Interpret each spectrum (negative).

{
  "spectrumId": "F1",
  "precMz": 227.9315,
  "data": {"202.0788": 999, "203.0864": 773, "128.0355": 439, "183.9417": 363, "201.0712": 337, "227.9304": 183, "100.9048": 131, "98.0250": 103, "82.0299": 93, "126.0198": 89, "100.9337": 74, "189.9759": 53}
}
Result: Neutral losses: CO2 to 183.9417. No formula scored well. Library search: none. Retention 3.5 min. Energy setting: 40.

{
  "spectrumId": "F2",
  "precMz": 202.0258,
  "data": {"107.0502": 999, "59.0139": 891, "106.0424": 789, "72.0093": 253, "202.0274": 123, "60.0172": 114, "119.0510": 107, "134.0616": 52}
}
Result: By mass alone: 107.0502 C7H7O-, 72.0093 C2H2NO2-, 59.0139 C2H3O2-. No formula scored well. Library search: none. The spectrum may be mixed. Retention 3.4 min. Energy setting: 40.

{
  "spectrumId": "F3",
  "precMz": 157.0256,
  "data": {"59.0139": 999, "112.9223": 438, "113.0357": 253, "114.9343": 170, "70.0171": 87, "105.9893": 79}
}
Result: Ion C5H5N2O4-, likely [M-H]- of C5H6N2O4; structure open. Estimated probability 0.75. The spectrum may be mixed. Retention 3.4 min. Energy setting: 30.
Ranked candidates for C5H6N2O4 [M-H]-: Dihydroorotic acid, O=C(O)C1CC(O)=NC(O)=N1: 0.17; 5-carboxymethylhydantoin, O=C(O)CC1NC(=O)NC1=O: 0.11; Ibotenic acid, NC(C(=O)O)c1cc(=O)[nH]o1: 0.06; not listed: 0.66
Peak formulas, by exact mass: 113.0357 C4H5N2O2- loss of CO2; 59.0139 C2H3O2- loss of C3H2N2O2

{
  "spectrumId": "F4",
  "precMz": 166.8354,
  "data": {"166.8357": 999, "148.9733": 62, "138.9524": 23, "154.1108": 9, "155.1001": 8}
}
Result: Reads as inorganic or metal-containing ion. Estimated probability 0.65. Retention 3.5 min. Energy setting: 40.

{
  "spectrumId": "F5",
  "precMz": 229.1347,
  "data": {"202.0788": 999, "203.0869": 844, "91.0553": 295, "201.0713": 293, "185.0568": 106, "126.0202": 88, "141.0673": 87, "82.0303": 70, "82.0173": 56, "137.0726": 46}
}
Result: By mass alone: 91.0553 C7H7-, 82.0303 C4H4NO-. No formula scored well. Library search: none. Retention 3.4 min. Energy setting: 40.

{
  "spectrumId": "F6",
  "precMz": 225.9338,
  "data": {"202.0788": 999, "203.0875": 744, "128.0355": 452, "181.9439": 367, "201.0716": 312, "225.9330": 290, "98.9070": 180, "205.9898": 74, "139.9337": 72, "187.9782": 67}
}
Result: Neutral losses: CO2 to 181.9439. No formula scored well. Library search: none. Retention 3.5 min. Energy setting: 40.

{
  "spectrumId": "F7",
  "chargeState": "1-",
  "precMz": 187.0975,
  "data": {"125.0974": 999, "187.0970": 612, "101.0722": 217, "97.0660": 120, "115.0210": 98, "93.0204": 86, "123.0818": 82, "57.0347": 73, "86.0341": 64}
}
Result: Likely Azelaic acid, O=C(O)CCCCCCCC(=O)O or a close isomer (C9H16O4, [M-H]-). Class: Fatty Acyls. Estimated probability 0.73. Retention 3.5 min. Energy setting: 40.
Ranked candidates for C9H16O4 [M-H]-: Azelaic acid, O=C(O)CCCCCCCC(=O)O: 0.44; not listed: 0.56
Peak formulas, by exact mass: 187.0970 C9H15O4- (precursor); 125.0974 C8H13O- loss of CH2O3; 123.0818 C8H11O- loss of CH2O2 + H2O; 97.0660 C6H9O- loss of C3H6O3; 93.0204 C2H5O4- loss of C7H10; 57.0347 C3H5O-

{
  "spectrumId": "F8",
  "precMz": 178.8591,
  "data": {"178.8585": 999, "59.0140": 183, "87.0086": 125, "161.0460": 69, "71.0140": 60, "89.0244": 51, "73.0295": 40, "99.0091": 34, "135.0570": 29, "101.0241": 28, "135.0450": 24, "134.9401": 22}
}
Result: No formula scored well. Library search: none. The spectrum may be mixed. Retention 3.6 min. Energy setting: 40.

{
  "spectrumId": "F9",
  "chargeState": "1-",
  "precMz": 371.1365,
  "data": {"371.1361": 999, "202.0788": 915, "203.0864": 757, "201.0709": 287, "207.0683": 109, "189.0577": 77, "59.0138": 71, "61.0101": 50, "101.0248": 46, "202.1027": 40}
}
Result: By mass alone: 101.0248 C4H5O3-, 59.0138 C2H3O2-. Ranked ion formulas (unconfirmed): C18H19N4O5-, score 0.21. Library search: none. Retention 3.4 min. Energy setting: 40.

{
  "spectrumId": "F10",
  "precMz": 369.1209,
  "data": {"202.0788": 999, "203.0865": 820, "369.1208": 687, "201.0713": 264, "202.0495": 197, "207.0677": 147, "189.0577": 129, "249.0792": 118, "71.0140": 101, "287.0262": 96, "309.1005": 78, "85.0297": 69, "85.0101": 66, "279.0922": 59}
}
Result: Neutral losses: C6H10O5 to 207.0677, C6H12O6 to 189.0577. By mass alone: 85.0297 C4H5O2-, 71.0140 C3H3O2-. Ranked ion formulas (unconfirmed): C18H17N4O5-, score 0.12. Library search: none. Retention 3.4 min. Energy setting: 40.

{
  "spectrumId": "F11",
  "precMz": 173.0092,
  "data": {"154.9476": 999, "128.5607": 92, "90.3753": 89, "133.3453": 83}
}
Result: Best ion formula, uncertain: C6H5O6-. A better scan would help confirm this. Some main peaks are unassigned, so the spectrum may be mixed. The spectrum may be mixed. Retention 3.5 min. Energy setting: 40.

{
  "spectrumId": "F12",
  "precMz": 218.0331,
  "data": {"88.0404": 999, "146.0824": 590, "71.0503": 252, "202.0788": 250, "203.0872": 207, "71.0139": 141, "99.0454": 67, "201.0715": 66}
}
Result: By mass alone: 99.0454 C5H7O2-, 88.0404 C3H6NO2-, 71.0503 C4H7O-, 71.0139 C3H3O2-. No formula scored well. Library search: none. The spectrum may be mixed. Retention 3.5 min. Energy setting: 40.

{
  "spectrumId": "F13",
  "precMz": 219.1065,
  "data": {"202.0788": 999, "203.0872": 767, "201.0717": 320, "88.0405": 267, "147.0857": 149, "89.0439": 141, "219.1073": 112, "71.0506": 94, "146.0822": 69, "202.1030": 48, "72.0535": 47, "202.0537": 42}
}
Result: The ion is C9H16NO5-. What was isolated is the M+1 isotope of that ion. Retention 3.5 min. Energy setting: 40.

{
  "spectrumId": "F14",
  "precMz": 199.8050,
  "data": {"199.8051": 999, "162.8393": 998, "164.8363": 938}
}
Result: Reads as inorganic or metal-containing ion. Estimated probability 0.65. Retention 3.4 min. Energy setting: 40.

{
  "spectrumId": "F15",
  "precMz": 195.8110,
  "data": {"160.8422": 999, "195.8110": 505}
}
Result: Reads as inorganic or metal-containing ion. A better scan would help confirm this. Estimated probability 0.78. Retention 3.4 min. Energy setting: 40.

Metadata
Instrument: Thermo Orbitrap Exploris 120
Run details: run type: pooled QC; chromatography: HILIC; Atlantis Premier BEH Z-HILIC Column (2.1 × 100 mm, 1.7 μm); material: Tumor cells
Title: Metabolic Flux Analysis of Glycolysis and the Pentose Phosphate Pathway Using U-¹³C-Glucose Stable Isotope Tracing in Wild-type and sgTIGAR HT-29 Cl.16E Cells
